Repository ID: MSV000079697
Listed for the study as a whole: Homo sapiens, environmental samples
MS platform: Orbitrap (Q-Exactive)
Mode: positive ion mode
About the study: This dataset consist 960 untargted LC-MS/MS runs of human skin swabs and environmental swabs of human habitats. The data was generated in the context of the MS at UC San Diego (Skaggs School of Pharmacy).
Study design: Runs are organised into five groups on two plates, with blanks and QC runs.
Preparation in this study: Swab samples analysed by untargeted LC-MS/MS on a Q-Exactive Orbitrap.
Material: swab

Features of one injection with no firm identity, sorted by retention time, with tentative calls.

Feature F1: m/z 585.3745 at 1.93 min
81.070 <41> C6H9+
84.081 <130> C5H10N+
102.092 <999> C5H12NO+
103.095 <58>
123.117 <175> C9H15+
128.107 <62> C7H14NO+
184.169 <51> C11H22NO+
202.107 <337> C9H16NO4+
203.111 <40>
284.185 <174> C15H26NO4+
302.196 <44> C15H28NO5+
385.269 <113>
402.212 <52>
585.374 <764> precursor
Call: Tentative composition C30H53N2O9+.
Possible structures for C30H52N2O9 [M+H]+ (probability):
10% CC1(C)CC(OC(=O)CCC(=O)OC2CC(C)(C)N(CCOC(=O)CCC(=O)O)C(C)(C)C2)CC(C)(C)N1CCO (in silico)
90% none of these

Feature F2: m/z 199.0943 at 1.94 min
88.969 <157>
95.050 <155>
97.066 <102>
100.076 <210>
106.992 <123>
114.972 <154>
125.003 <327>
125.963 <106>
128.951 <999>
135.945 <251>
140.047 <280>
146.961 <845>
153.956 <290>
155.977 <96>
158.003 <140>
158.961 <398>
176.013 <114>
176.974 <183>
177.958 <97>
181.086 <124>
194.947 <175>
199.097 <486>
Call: No confident match or formula.

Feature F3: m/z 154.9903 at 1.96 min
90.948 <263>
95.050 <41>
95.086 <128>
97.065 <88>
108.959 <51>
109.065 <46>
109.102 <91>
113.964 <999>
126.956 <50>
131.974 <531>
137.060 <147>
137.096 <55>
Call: Likely iron adduct ion: FeC4H7N2O+.

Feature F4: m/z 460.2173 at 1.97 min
81.071 <117> C6H9+
84.081 <107> C5H10N+
99.045 <67>
102.092 <81> C5H12NO+
123.117 <468> C9H15+
124.122 <44>
145.049 <198> C6H9O4+
202.107 <986> C9H16NO4+
203.055 <218> C8H11O6+
203.114 <87>
220.085 <42>
260.113 <999> C11H18NO6+
261.116 <180>
286.133 <48>
460.217 <955> precursor
Call: Tentative composition C21H34NO10+.
Possible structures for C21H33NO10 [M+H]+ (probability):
11% CC1(C)CC(OC(=O)CCC(=O)O)CC(C)(C)N1CCOC(=O)CCC(=O)OCC(=O)O (in silico)
89% none of these

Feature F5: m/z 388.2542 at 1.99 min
89.060 <999> C4H9O2+
90.064 <55>
123.118 <43>
130.124 <122>
133.086 <684> C6H13O3+
134.091 <58>
140.070 <49>
177.112 <249> C8H17O4+
221.141 <44>
283.179 <58>
371.228 <338> C16H35O9+
372.230 <99>
Call: Likely Octaethylene glycol, OCCOCCOCCOCCOCCOCCOCCOCCO (C16H34O9, [M+NH4]+). Likely class: Organooxygen compounds.
Possible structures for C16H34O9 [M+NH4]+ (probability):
89% Octaethylene glycol, OCCOCCOCCOCCOCCOCCOCCOCCO
11% none of these

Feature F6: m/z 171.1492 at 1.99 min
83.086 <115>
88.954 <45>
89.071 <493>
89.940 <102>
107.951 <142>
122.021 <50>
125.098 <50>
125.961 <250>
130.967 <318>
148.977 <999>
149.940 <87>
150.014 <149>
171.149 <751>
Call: The ion is C9H19N2O+. This scan alone may not settle the call. Much of the strong signal is not assigned to this ion.

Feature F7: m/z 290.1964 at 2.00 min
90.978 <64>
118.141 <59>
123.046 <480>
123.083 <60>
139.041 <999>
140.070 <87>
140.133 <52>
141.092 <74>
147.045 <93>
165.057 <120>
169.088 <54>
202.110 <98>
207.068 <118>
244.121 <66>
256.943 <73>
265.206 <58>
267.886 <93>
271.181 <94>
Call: Tentative composition C14H28NO5+. This scan alone may not settle the call.

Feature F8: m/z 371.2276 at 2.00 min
89.060 <999> C4H9O2+
90.064 <44>
90.978 <117>
133.086 <464> C6H13O3+
140.070 <113>
177.115 <167>
Call: [M+H]+ of C16H34O9; a weak lead is Octaethylene glycol, OCCOCCOCCOCCOCCOCCOCCOCCO or something close to it. This ion alone may not settle the call.

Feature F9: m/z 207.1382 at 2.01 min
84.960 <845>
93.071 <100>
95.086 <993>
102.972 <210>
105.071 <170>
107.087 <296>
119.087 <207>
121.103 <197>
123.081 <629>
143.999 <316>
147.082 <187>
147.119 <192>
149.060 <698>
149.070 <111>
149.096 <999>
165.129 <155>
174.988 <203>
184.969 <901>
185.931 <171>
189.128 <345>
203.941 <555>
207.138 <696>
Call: The ion is C13H19O2+. This scan alone may not settle the call.

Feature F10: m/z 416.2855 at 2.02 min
87.045 <54> C4H7O2+
89.060 <891> C4H9O2+
131.072 <40>
133.086 <999> C6H13O3+
177.112 <320> C8H17O4+
221.141 <46>
371.227 <623>
372.237 <188>
416.285 <231> precursor
Call: Likely formula C18H38O9 ([M+NH4]+, ion C18H42NO9+). Likely class: Organooxygen compounds.
Possible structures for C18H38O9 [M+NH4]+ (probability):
41% 3,6,9,12,15,18,21,24-octaoxahexacosan-1-ol, CCOCCOCCOCCOCCOCCOCCOCCOCCO
59% none of these

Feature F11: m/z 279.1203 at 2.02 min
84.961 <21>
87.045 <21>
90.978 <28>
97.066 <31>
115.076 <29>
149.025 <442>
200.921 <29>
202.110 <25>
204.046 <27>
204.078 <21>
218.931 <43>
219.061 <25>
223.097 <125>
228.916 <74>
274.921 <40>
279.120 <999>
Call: Tentative composition C13H20NaO5+. This ion alone may not settle the call.

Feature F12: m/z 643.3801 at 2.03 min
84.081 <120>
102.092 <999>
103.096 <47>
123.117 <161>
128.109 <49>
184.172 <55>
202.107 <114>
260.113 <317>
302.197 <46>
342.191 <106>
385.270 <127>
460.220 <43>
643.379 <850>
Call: Low-mass fragments fit 123.117 C9H15+, 102.092 C5H12NO+, 84.081 C5H10N+. Formula candidates: C32H55N2O11+ (score 0.40, explains 74%).

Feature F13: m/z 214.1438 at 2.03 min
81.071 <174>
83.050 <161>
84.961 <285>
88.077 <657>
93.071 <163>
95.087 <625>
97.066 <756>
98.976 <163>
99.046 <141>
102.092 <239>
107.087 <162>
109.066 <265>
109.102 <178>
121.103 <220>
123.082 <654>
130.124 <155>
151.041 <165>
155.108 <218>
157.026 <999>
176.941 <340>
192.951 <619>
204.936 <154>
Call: Tentative composition C11H20NO3+.

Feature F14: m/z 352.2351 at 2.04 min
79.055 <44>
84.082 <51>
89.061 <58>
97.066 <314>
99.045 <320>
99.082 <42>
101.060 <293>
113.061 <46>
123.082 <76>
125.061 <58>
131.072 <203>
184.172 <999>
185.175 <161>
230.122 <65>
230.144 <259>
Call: Low-mass fragments fit 101.060 C5H9O2+, 99.045 C5H7O2+.

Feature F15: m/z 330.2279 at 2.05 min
81.071 <25>
84.082 <34>
85.066 <32>
99.045 <40>
102.093 <37>
123.117 <80> C9H15+
124.089 <42>
129.057 <46>
130.123 <142> C7H16NO+
149.062 <31>
165.116 <26>
173.081 <130> C8H13O4+
190.108 <133> C8H16NO4+
197.081 <38>
207.127 <46>
230.117 <37>
230.138 <623> C11H20NO4+
231.142 <97>
330.227 <999> precursor
Call: Likely formula C17H31NO5 ([M+H]+, ion C17H32NO5+).
Possible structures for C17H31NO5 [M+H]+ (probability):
15% CCOC(=O)CCC(=O)OCCN1C(C)(C)CC(O)CC1(C)C (in silico)
9% CCOC(=O)CCC(=O)OC(C)N1C(C)(C)CC(O)CC1(C)C
76% none of these

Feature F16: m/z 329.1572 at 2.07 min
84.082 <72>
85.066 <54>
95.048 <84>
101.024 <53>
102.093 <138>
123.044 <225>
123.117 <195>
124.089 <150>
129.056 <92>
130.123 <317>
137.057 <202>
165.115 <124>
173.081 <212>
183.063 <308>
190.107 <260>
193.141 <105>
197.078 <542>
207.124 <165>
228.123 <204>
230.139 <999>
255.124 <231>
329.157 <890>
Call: Low-mass fragments fit 173.081 C8H13O4+, 130.123 C7H16NO+, 123.117 C9H15+, 101.024 C4H5O3+.

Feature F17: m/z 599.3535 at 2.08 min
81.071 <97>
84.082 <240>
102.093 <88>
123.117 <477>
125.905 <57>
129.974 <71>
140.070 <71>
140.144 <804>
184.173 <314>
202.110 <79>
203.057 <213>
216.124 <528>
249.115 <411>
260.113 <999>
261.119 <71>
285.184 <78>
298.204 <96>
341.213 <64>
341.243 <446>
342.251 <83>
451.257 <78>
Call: Low-mass fragments fit 140.144 C9H18N+, 123.117 C9H15+.

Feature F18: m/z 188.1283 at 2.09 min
83.086 <176> C6H11+
88.023 <105>
93.070 <188> C7H9+
95.087 <87>
97.066 <91>
107.086 <206> C8H11+
109.102 <115> C8H13+
111.081 <999> C7H11O+
112.085 <104>
121.967 <54>
123.082 <129>
125.096 <843> C8H13O+
126.101 <79>
137.987 <125>
138.988 <96>
151.114 <88>
153.091 <573> C9H13O2+
154.096 <71>
164.985 <97>
165.984 <242>
166.981 <215>
171.102 <201> C9H15O3+
Call: Likely formula C9H14O3 ([M+NH4]+, ion C9H18NO3+). Likely class: Lactones.
Possible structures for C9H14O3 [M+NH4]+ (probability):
6% 5-acetyl-4,4,5-trimethyloxolan-2-one, CC(=O)C1(C)OC(=O)CC1(C)C
4% 7-acetyl-7-methyloxepan-2-one, CC(=O)C1(C)CCCCC(=O)O1
90% none of these

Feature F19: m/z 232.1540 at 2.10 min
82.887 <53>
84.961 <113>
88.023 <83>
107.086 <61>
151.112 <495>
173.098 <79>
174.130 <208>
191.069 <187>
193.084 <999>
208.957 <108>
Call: Tentative composition C11H22NO4+. Much of the strong signal is not assigned to this ion.

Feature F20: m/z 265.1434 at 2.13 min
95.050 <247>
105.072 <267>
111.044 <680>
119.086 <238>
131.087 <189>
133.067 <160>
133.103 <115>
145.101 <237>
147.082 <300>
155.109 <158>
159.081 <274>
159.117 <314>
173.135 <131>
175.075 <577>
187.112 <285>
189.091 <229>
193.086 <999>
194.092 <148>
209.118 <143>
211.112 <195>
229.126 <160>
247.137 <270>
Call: Precursor loses 3 H2O to 211.112, C5H8O4 to 133.103, C6H10O4 to 119.086. Formula candidates: C15H21O4+ (score 0.53, explains 66%). Assuming C15H21O4+: peaks explained: 211.112 C15H15O+, 209.118 C12H17O3+, 193.086 C11H13O3+, 189.091 C12H13O2+, 187.112 C13H15O+, 175.075 C11H11O2+, 159.117 C12H15+, 159.081 C11H11O+, 145.101 C11H13+, 119.086 C9H11+, 111.044 C6H7O2+, 95.050 C6H7O+. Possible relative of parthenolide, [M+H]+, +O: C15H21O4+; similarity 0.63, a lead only.

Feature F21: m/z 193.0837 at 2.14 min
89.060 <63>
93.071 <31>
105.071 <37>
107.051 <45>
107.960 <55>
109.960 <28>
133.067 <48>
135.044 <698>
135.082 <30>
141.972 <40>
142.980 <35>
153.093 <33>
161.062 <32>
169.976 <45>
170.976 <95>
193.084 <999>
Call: The ion is C9H14NaO3+. This ion alone may not settle the call.

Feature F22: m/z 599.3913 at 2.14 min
84.081 <291> C5H10N+
102.093 <64>
123.117 <197> C9H15+
159.068 <163> C10H9NO+•
166.161 <88>
184.170 <677> C11H22NO+
185.174 <95>
202.108 <110> C9H16NO4+
216.123 <906> C10H18NO4+
217.127 <133>
242.140 <48>
260.117 <67>
285.187 <72> C19H25O2+
298.201 <327> C16H28NO4+
299.209 <90>
302.202 <86>
385.277 <64>
499.301 <117>
599.391 <999> precursor
Call: Tentative composition C31H55N2O9+.
